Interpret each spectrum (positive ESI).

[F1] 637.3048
637.3060=33.6[C33H51O8P2+ precursor] 582.2427=31.5 581.2424=100.0[C29H43O8P2+] 526.1772=23.5 525.1805=54.1[C25H35O8P2+] 469.1157=18.4 393.0868=69.2[C15H23O8P2+] 337.0257=53.9 295.1083=13.5[C8H25O7P2+] 239.0469=23.2
Interpretation: Tentative composition C33H51O8P2+. RT = 455 s.
Structure candidates for C33H50O8P2 [M+H]+, most likely first: CC(C)(C)c1ccc(OP2(=O)OCC3(CO2)COP(=O)(Oc2ccc(C(C)(C)C)cc2C(C)(C)C)OC3)c(C(C)(C)C)c1, p=47% | none of these, p=53%

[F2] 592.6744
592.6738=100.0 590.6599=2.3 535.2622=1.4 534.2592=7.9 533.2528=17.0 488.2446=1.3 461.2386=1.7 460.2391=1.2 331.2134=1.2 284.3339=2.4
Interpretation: Tentative composition C41H86N+. This scan alone may not settle the call. RT = 461 s

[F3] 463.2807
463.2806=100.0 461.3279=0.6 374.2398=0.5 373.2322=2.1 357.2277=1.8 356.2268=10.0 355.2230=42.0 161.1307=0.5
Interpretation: Tentative composition C28H40NaO4+. This scan alone may not settle the call. RT = 465 s

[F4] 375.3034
375.3050=100.0[C28H39+ precursor] 251.1777=61.8 250.1712=90.4[C19H22+•] 249.1645=96.6[C19H21+] 235.1481=67.8[C18H19+] 223.1493=54.2[C17H19+] 211.1488=30.2[C16H19+] 209.1337=48.4[C16H17+] 195.1182=32.7[C15H15+] 157.1041=36.4
Interpretation: Tentative composition C28H39+. This ion alone may not settle the call. RT = 477 s

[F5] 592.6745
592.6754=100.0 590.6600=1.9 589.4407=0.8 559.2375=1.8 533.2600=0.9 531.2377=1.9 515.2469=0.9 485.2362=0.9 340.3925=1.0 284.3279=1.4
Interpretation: Tentative composition C41H86N+. RT = 477 s

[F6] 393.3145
375.3033=77.7 251.1790=68.9[C19H23+] 250.1715=89.7[C19H22+•] 249.1638=100.0[C19H21+] 235.1486=58.8[C18H19+] 223.1484=40.2[C17H19+] 221.1342=23.0[C17H17+] 209.1330=45.2[C16H17+] 195.1187=39.3[C15H15+] 157.1034=37.7
Interpretation: Tentative composition C28H41O+. RT = 477 s

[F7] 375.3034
375.3040=92.8[C28H39+ precursor] 251.1788=66.1 250.1713=100.0[C19H22+•] 249.1641=95.1[C19H21+] 235.1486=70.3[C18H19+] 223.1496=39.1[C17H19+] 211.1485=22.3[C16H19+] 209.1335=53.9[C16H17+] 195.1177=39.0[C15H15+] 157.1037=37.4
Interpretation: Tentative composition C28H39+. This ion alone may not settle the call. RT = 478 s

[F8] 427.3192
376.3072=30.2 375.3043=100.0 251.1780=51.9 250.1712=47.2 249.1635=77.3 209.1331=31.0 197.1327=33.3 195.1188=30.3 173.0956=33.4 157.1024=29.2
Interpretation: Tentative composition C28H43O3+. RT = 479 s

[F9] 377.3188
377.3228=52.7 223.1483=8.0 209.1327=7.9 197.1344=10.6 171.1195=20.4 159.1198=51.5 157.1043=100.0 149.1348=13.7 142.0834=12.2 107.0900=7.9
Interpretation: Tentative composition C28H41+. This ion alone may not settle the call. Some main peaks are unassigned, so the spectrum may be mixed. RT = 489 s

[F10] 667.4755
667.4783=29.9[C36H68NaO9+ precursor] 634.4742=19.7 633.4698=47.0 522.3825=14.0 521.3815=46.0[C29H54NaO6+] 508.3693=31.7 507.3658=100.0[C28H52NaO6+] 506.3875=13.1 505.3853=39.8[C29H54NaO5+] 395.2757=23.6
Interpretation: Ion C36H68NaO9+, likely [M+Na]+ of C36H68O9; structure open. RT = 491 s

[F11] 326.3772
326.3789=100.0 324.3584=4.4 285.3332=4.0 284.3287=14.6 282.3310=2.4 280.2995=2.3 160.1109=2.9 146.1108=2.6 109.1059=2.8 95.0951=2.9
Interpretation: Tentative composition C22H48N+. This scan alone may not settle the call. RT = 497 s

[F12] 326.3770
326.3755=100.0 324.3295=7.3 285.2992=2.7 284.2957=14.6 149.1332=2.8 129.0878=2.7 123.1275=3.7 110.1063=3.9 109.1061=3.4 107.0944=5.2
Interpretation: No confident formula. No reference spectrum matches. RT = 503 s

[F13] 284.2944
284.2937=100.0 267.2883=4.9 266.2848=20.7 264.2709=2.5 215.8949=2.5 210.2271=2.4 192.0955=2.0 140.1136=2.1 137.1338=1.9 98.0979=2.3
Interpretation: Mass differences fit H2O to 266.2848. Formula candidates: C18H38NO+ (36% of fragment height). If right, neutral C18H37NO, [M+H]+. Under C18H38NO+: fragments: 266.2848 C18H36N+, 137.1338 C10H17+, 98.0979 C6H12N+. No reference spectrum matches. RT = 508 s

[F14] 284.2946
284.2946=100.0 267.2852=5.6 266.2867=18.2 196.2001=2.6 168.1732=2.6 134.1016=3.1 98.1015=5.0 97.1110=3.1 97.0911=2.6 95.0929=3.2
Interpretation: Ion C18H38NO+, likely [M+H]+ of C18H37NO; structure open. RT = 510 s

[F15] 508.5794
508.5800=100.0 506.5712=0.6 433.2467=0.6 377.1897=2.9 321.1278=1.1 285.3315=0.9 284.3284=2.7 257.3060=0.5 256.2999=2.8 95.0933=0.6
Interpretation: The ion is C35H74N+. RT = 511 s

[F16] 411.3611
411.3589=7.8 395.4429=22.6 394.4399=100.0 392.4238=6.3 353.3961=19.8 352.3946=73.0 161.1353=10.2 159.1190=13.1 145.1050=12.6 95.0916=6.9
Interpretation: Tentative composition C29H47O+. This scan alone may not settle the call. Some main peaks are unassigned, so the spectrum may be mixed. RT = 515 s

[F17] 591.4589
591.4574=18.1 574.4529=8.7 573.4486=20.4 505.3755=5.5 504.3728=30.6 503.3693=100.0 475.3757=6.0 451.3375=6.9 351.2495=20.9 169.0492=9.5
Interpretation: No confident formula. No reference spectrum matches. RT = 534 s

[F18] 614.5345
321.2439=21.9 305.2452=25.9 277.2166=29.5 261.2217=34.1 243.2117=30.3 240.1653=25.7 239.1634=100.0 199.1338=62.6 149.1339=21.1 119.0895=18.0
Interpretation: Fragments with one fitting formula: 149.1339 C11H17+. No confident formula. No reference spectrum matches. RT = 534 s

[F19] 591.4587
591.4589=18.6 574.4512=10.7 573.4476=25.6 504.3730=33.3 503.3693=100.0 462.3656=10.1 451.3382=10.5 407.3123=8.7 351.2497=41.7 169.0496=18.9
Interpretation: Formula candidates: C31H63N2O8+ (77% of fragment height). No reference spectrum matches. RT = 535 s

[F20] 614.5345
306.2477=16.1 305.2483=31.9[C20H33O2+] 243.2140=26.4[C18H27+] 239.1646=52.9[C14H23O3+] 199.1344=100.0[C11H19O3+] 159.1203=19.3 149.1391=12.1 147.1211=13.2 139.1184=13.1 133.1039=18.7
Interpretation: Tentative composition C36H72NO6+. RT = 537 s

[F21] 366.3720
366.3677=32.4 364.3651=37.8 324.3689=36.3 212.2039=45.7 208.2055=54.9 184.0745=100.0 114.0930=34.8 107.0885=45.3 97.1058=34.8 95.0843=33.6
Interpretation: Fragments with one fitting formula: 114.0930 C6H12NO+. No confident formula. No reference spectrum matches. RT = 537 s

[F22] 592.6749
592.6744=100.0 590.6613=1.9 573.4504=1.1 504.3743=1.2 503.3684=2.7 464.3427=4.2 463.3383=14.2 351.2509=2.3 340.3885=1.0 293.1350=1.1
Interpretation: Tentative composition C41H86N+. RT = 539 s

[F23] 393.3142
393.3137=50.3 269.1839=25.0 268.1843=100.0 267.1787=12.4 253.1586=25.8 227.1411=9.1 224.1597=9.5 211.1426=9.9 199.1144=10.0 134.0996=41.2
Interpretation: No confident formula. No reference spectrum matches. RT = 541 s

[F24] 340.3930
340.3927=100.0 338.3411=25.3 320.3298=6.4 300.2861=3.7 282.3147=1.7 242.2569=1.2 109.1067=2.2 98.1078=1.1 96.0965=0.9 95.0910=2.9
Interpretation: Tentative composition C23H50N+. This scan alone may not settle the call. RT = 545 s

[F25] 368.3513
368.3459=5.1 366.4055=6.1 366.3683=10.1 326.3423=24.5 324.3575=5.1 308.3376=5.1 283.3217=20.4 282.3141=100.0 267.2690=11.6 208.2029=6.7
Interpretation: The ion is C23H46NO2+. This scan alone may not settle the call. RT = 546 s

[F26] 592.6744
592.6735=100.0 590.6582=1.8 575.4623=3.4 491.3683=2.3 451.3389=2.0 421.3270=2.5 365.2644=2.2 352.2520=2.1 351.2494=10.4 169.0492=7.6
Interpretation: The ion is C41H86N+. This scan alone may not settle the call. RT = 549 s

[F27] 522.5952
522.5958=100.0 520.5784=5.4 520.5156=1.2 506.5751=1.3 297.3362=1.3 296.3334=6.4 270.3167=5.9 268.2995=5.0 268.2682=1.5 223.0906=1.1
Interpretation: The ion is C36H76N+. RT = 555 s

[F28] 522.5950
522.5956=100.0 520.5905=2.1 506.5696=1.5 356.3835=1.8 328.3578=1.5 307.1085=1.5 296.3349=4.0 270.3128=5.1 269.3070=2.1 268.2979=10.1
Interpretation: Tentative composition C36H76N+. RT = 556 s

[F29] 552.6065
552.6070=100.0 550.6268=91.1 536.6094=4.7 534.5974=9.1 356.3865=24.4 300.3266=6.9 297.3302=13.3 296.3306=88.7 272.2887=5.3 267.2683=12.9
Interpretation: Tentative composition C37H78NO+. RT = 556 s

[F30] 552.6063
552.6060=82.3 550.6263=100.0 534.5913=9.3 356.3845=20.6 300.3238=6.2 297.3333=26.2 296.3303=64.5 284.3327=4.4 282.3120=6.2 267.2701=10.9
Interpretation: Tentative composition C37H78NO+. RT = 559 s

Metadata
Organism or sample type: Trachymyrmex septentrionalis
Mass spectrometer: impact
Preparation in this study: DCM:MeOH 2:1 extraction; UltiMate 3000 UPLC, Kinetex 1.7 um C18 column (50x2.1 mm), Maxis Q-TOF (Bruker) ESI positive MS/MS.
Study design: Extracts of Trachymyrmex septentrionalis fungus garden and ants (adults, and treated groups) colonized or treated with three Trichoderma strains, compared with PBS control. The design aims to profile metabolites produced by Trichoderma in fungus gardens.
Extract: dichloromethane-methanol 2:1
Treatment: Trichoderma sp. JKS1879
Title: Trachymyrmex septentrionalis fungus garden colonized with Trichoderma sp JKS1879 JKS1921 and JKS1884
Tags: Fungus garden, Trichoderma
